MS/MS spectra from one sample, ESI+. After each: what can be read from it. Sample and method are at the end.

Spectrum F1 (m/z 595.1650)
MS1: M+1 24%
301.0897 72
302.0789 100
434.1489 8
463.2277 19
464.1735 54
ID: Tentative composition C27H31O15+. This scan alone may not settle the call. Retention time: 2785 s. Collision energy 35.

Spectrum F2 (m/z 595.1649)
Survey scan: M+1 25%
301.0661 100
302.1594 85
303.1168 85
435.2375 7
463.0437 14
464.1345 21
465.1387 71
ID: Tentative composition C27H31O15+. Retention time: 2788 s. Collision energy 35.

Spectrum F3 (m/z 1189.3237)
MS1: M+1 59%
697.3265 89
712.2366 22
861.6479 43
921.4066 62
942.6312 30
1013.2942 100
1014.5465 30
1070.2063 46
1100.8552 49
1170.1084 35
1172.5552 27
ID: Tentative composition C54H61O30+. This scan alone may not settle the call. Retention time: 2789 s. Collision energy 35.

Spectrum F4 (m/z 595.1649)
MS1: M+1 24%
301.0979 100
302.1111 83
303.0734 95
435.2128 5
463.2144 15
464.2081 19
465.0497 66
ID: Tentative composition C27H31O15+. This scan alone may not settle the call. Some main peaks are unassigned, so the spectrum may be mixed. Retention time: 2790 s. Collision energy 35.

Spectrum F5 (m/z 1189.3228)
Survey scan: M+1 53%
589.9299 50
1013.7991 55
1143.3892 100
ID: Tentative composition C54H61O30+. Some main peaks are unassigned, so the spectrum may be mixed. Retention time: 2790 s. Collision energy 35.

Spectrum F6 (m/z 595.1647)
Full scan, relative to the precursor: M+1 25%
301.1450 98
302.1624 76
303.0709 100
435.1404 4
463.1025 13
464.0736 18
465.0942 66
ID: Composition C27H31O15+; not identified further. This scan alone may not settle the call. Retention time: 2791 s. Collision energy 35.

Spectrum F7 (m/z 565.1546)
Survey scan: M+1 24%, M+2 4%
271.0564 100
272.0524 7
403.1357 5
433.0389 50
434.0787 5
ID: Composition C26H29O14+; not identified further. This scan alone may not settle the call. Retention time: 2791 s. Collision energy 35.

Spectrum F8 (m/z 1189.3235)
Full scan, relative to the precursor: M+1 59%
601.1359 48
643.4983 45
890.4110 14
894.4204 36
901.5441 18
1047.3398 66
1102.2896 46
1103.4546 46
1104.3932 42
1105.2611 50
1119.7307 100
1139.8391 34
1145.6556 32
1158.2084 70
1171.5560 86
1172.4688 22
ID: Tentative composition C54H61O30+. This scan alone may not settle the call. Some main peaks are unassigned, so the spectrum may be mixed. Retention time: 2792 s. Collision energy 35.

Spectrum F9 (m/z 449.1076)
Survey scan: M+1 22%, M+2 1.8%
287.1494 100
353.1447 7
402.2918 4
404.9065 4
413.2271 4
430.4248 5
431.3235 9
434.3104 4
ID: Composition C21H21O11+; not identified further. This scan alone may not settle the call. Some main peaks are unassigned, so the spectrum may be mixed. Retention time: 2793 s. Collision energy 35.

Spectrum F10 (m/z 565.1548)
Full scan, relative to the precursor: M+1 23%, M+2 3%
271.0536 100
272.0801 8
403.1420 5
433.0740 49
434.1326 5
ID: Composition C26H29O14+; not identified further. This scan alone may not settle the call. Retention time: 2793 s. Collision energy 35.

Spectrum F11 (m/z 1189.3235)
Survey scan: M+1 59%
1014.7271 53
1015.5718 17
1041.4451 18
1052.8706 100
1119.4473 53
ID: Tentative composition C54H61O30+. Some main peaks are unassigned, so the spectrum may be mixed. Retention time: 2793 s. Collision energy 35.

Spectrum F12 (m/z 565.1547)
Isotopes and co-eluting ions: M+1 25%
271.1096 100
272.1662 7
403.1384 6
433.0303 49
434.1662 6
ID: Composition C26H29O14+; not identified further. This scan alone may not settle the call. Retention time: 2794 s. Collision energy 35.

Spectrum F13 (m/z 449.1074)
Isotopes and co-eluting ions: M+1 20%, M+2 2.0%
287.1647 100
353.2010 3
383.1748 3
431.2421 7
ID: Tentative composition C21H21O11+. This scan alone may not settle the call. Some main peaks are unassigned, so the spectrum may be mixed. Retention time: 2795 s. Collision energy 35.

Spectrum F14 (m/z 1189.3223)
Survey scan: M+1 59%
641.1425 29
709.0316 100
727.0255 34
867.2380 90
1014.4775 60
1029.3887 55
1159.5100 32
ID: Tentative composition C54H61O30+. This scan alone may not settle the call. Retention time: 2795 s. Collision energy 35.

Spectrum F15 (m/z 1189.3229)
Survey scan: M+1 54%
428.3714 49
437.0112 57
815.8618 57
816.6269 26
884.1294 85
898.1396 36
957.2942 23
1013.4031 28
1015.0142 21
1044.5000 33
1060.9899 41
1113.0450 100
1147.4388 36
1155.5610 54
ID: Tentative composition C54H61O30+. This scan alone may not settle the call. Some main peaks are unassigned, so the spectrum may be mixed. Retention time: 2798 s. Collision energy 35.

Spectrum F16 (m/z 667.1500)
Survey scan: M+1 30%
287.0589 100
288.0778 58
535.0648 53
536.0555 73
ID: Composition C29H31O18+; not identified further. This scan alone may not settle the call. Retention time: 2801 s. Collision energy 35.

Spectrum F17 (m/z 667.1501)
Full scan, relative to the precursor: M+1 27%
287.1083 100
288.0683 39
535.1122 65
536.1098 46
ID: Composition C29H31O18+; not identified further. This scan alone may not settle the call. Retention time: 2803 s. Collision energy 35.

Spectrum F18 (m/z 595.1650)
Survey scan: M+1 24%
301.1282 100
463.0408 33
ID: Tentative composition C27H31O15+. This scan alone may not settle the call. Retention time: 2804 s. Collision energy 35.

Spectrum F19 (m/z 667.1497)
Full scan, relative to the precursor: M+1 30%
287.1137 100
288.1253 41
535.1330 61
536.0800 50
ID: Composition C29H31O18+; not identified further. This scan alone may not settle the call. Retention time: 2804 s. Collision energy 35.

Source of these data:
Listed for the study as a whole: Petroselinum crispum, blank sample
MS platform: LTQ-FT (Thermo Fisher Scientific)
This injection: cultivar: Paramount; treatment: greenhouse grown; organism: Petroselinum crispum; tissue: shoot
Dataset: LC-MS analysis of parsley
Repository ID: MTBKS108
